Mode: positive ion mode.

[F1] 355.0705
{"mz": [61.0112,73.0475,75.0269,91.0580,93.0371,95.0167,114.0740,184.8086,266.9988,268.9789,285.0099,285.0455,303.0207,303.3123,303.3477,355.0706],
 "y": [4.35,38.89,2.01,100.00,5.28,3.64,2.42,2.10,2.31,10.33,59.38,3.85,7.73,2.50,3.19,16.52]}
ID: Reads as siloxane background ion. Retention time: 13.3 min.

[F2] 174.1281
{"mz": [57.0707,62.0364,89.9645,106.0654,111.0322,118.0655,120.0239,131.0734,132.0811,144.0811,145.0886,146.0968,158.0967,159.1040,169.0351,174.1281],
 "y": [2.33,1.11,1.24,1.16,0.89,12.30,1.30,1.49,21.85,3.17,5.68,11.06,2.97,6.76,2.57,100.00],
 "label": ["C4H9+","","","C7H8N+ (loss of C5H8)","","C8H8N+ (loss of C4H8)","","","C9H10N+ (loss of C3H6)","C10H10N+ (loss of C2H6)","C10H11N+•","C10H12N+ (loss of C2H4)","C11H12N+ (loss of CH4)","C11H13N+•","","C12H16N+ (precursor)"]}
ID: Likely 2,2,4-Trimethyl-1,2-dihydroquinoline, CC1=CC(C)(C)Nc2ccccc21 (C12H15N, [M+H]+). Retention time: 13.3 min.
Possible structures for C12H15N [M+H]+ (probability): 86% 2,2,4-Trimethyl-1,2-dihydroquinoline, CC1=CC(C)(C)Nc2ccccc21; 14% something else

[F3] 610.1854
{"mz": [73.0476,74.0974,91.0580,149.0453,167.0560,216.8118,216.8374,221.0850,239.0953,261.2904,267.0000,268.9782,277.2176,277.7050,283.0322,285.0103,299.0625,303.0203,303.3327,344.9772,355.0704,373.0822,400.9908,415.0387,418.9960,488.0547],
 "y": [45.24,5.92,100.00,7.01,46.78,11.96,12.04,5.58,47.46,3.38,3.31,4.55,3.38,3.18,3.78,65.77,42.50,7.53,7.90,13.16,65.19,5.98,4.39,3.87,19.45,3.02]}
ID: Reads as siloxane background ion. Retention time: 13.4 min.

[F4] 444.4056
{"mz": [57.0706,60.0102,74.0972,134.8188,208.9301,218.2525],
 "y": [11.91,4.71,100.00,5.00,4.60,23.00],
 "label": ["C4H9+","","C4H12N+","","",""]}
ID: Tentative composition C26H54NO4+. Retention time: 13.4 min.
Possible structures for C26H53NO4 [M+H]+ (probability): 7% (1-hydroxy-3-octadecoxypropan-2-yl) N-butylcarbamate, CCCCCCCCCCCCCCCCCCOCC(CO)OC(=O)NCCCC; 93% something else

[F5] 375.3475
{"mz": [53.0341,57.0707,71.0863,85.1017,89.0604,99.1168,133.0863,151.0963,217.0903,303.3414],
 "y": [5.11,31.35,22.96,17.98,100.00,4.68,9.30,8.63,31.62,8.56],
 "label": ["","C4H9+","C5H11+","C6H13+","","C7H15+","","C6H15O4+","",""]}
ID: [M+H]+ of C22H46O4; a weak lead is 1-[2-[2-(2-butoxyethoxy)ethoxy]ethoxy]dodecane, CCCCCCCCCCCCOCCOCCOCCOCCCC or something close to it. Retention time: 13.4 min.
Possible structures for C22H46O4 [M+H]+ (probability): 59% 1-[2-[2-(2-butoxyethoxy)ethoxy]ethoxy]dodecane, CCCCCCCCCCCCOCCOCCOCCOCCCC; 9% 2-[2-(2-hexadecoxyethoxy)ethoxy]ethanol, CCCCCCCCCCCCCCCCOCCOCCOCCO; 32% something else

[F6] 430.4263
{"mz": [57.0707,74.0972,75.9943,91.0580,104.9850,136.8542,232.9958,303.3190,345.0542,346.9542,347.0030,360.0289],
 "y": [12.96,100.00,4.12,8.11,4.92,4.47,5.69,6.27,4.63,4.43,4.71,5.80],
 "label": ["C4H9+","","","","","","","","","","",""]}
ID: Tentative composition C26H56NO3+. A better scan would help confirm this. Retention time: 13.5 min.

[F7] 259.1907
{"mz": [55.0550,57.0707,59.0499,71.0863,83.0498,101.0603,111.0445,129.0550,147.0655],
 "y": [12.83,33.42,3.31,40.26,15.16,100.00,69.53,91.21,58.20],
 "label": ["C4H7+","C4H9+","","C5H11+","C5H7O+","C5H9O2+","C6H7O2+","C6H9O3+","C6H11O4+"]}
ID: [M+H]+ of C14H26O4; probably Mono(2-ethylhexyl) adipate, CCCCC(CC)COC(=O)CCCCC(=O)O or a near isomer. Class: Fatty Acyls. Retention time: 13.7 min.
Possible structures for C14H26O4 [M+H]+ (probability): 40% Mono(2-ethylhexyl) adipate, CCCCC(CC)COC(=O)CCCCC(=O)O; 4% Diisobutyl adipate, CC(C)COC(=O)CCCCC(=O)OCC(C)C; 56% something else

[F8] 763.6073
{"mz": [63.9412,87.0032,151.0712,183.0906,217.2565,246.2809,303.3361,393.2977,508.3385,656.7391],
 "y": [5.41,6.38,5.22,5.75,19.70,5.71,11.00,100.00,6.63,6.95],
 "label": ["","","","","","","","C22H42NaO4+","",""]}
ID: Likely Di(2-ethylhexyl) adipate, CCCCC(CC)COC(=O)CCCCC(=O)OCC(CC)CCCC (C22H42O4, [2M+Na]+). Class: Fatty Acyls. Another ion of the same compound would help confirm this. Retention time: 13.8 min.

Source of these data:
Acquired on: Q Exactive HF
Study design: Method validation of native metabolomics, where chymotrypsin is infused post-column to detect protein-small molecule binding. Runs include a cyanobacterial crude extract, blanks, QC and standards or purified compounds tested for binding.
Run type: standard
Project: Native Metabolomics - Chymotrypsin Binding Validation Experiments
Tags: Native Metabolomics, Protease Binder, Protein-Metabolite Interaction
